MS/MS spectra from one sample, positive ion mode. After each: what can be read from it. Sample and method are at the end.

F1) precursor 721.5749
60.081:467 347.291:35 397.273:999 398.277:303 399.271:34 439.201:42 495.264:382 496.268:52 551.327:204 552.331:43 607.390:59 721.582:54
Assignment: Ion formula probably C42H82NaO5S+. Another ion of the same compound would help confirm this. Some main peaks are unassigned, so the spectrum may be mixed. Eluted at 1718 s.

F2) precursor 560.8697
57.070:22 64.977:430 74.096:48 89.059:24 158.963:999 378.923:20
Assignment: Likely inorganic or metal-containing ion. Confidence 0.80. Eluted at 1720 s.

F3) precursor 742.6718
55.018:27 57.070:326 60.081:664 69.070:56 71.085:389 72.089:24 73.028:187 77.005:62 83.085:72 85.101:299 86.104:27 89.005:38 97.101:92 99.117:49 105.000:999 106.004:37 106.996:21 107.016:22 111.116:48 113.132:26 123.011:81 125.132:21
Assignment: Ranked ion formulas (unconfirmed): C45H92NO4S+ (93% of fragment height). Fragments with one fitting formula: 97.101 C7H13+, 85.101 C6H13+, 83.085 C6H11+, 73.028 C3H5O2+, 71.085 C5H11+, 69.070 C5H9+, 60.081 C3H10N+, 57.070 C4H9+. Eluted at 1720 s.

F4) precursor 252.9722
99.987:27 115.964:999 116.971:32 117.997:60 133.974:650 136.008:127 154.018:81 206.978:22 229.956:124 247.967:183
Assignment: Likely inorganic or metal-containing ion. Confidence 0.80. Eluted at 1722 s.

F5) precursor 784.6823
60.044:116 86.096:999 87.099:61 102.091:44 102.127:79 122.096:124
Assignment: Fragments with one fitting formula: 122.096 C8H12N+, 102.127 C6H16N+, 86.096 C5H12N+, 60.044 C2H6NO+. Commonly read as 86.096 (leucine or isoleucine immonium), though other structures fit. Eluted at 1723 s.

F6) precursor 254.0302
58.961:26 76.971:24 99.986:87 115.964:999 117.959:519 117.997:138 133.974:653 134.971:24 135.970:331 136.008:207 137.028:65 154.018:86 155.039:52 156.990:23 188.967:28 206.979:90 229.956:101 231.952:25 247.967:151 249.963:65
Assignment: Likely inorganic or metal-containing ion. Confidence 0.80. Eluted at 1724 s.

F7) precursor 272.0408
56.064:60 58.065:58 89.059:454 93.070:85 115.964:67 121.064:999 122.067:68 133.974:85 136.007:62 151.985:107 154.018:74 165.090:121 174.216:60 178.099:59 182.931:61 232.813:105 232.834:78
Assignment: Fragments with one fitting formula: 121.064 C8H9O+, 89.059 C4H9O2+, 58.065 C3H8N+. Commonly read as 89.059 (polyethylene glycol unit), though other structures fit. Eluted at 1724 s.

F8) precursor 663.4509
55.029:57 57.070:135[C4H9+ (piece *C(C)(C)C)] 87.044:43 89.059:245 121.064:39 133.085:140 147.080:26 165.090:36 233.189:83[C16H25O+] 277.215:82 383.138:65 439.202:375[C26H32O4P+] 440.205:135 495.264:999[C30H40O4P+] 496.267:478 497.270:26 551.326:142[C34H48O4P+] 552.329:104 663.460:21
Assignment: [M+H]+ of C42H63O4P, probably Tris(2,4-di-tert-butylphenyl)phosphate, CC(C)(C)c1ccc(OP(=O)(Oc2ccc(C(C)(C)C)cc2C(C)(C)C)Oc2ccc(C(C)(C)C)cc2C(C)(C)C)c(C(C)(C)C)c1. Likely class: Organic phosphoric acids and derivatives. Confidence 0.79. Eluted at 1729 s.
Chance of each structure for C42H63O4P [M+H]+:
  Tris(2,4-di-tert-butylphenyl)phosphate, CC(C)(C)c1ccc(OP(=O)(Oc2ccc(C(C)(C)C)cc2C(C)(C)C)Oc2ccc(C(C)(C)C)cc2C(C)(C)C)c(C(C)(C)C)c1, p=0.79
  other, p=0.21

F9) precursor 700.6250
55.018:147[C3H3O+] 55.054:21 57.070:346[C4H9+] 58.995:20 61.011:24 69.070:66[C5H9+] 71.085:376[C5H11+] 72.089:32 73.028:181[C3H5O2+] 77.005:67[C2H5OS+] 83.085:75[C6H11+] 85.101:278[C6H13+] 86.104:26 89.005:138[C3H5OS+] 97.101:97[C7H13+] 99.116:36 105.000:999[C3H5O2S+] 106.004:45 106.996:27 107.016:24 111.116:53[C8H15+] 113.132:21 115.021:103[C5H7OS+] 123.010:65[C3H7O3S+] 143.016:312[C6H7O2S+] 161.026:23
Assignment: Ion formula probably C42H86NO4S+. Confidence 0.52. Eluted at 1730 s.
Chance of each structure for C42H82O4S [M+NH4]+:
  octadecyl 3-(3-octadecoxy-3-oxopropyl)sulfanylpropanoate, CCCCCCCCCCCCCCCCCCOC(=O)CCSCCC(=O)OCCCCCCCCCCCCCCCCCC, p=0.22
  CC(C)CCCCCCCCCCCCCCCOC(=O)CCSCCC(=O)OCCCCCCCCCCCCCCCC(C)C, p=0.07
  CCCCCCCCC(CCCCCCCC)COC(=O)CCSCCC(=O)OCC(CCCCCCCC)CCCCCCCC, p=0.05
  CCCCCCCCCCC(CCCCCCCC)COC(=O)CCSCCC(=O)OCC(CCCCCC)CCCCCCCC, p=0.03
  other, p=0.63

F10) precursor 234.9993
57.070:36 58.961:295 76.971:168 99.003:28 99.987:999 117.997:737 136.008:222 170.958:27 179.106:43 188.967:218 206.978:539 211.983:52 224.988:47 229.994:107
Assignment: Likely inorganic or metal-containing ion. Confidence 0.80. Eluted at 1730 s.

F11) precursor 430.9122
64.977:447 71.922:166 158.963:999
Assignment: Likely inorganic or metal-containing ion. Confidence 0.65. Eluted at 1732 s.

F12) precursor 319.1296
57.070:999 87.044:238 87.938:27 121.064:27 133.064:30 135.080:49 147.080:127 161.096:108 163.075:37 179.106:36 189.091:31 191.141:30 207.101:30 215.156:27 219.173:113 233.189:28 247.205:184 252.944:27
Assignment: Ranked ion formulas (unconfirmed): C14H24O6P+ (65% of fragment height); C19H20NaO3+ (65% of fragment height); C15H24ClO5+ (72% of fragment height). The first would be C14H23O6P as [M+H]+. If C14H24O6P+: assigned ions: 161.096 C11H13O+, 147.080 C10H11O+, 135.080 C9H11O+, 87.044 C4H7O2+, 57.070 C4H9+. Eluted at 1732 s.

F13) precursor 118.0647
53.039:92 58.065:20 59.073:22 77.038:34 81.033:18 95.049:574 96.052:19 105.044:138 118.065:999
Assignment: Ion formula probably C8H8N+. Eluted at 1733 s.

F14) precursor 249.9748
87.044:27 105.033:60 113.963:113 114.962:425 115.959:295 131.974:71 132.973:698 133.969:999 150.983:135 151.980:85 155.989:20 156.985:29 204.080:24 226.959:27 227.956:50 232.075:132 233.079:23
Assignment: Likely inorganic or metal-containing ion. Confidence 0.80. Eluted at 1735 s.

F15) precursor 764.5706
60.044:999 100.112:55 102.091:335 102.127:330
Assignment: Fragments with one fitting formula: 102.127 C6H16N+, 102.091 C5H12NO+, 100.112 C6H14N+, 60.044 C2H6NO+. Eluted at 1735 s.

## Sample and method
Organism or sample type: Staphylococcus aureus
Acquired on: Q Exactive Plus
Strain: SA113
Extract: trypsin digest in MeOH/H2O 1:1
Material: purified lipoprotein Lpl1 tryptic digest
Title: Staphylococcus aureus lipopeptides
